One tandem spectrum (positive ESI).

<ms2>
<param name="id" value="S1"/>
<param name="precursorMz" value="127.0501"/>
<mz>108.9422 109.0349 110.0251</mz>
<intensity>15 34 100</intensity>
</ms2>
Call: Tentative composition C5H7N2O2+. Observed at 177 s.

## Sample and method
Source: Bacillus
Mass spectrometer: micrOTOF-Q II
Study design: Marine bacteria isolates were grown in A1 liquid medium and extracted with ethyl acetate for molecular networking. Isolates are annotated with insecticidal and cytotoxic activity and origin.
Setting: marine, Antarctica
Method: C18 reverse phase, ESI positive, micrOTOF-Q II
Extract: ethyl acetate
Medium: A1 liquid medium
Insecticidal activity class: C
Material: bacterial culture extract
Data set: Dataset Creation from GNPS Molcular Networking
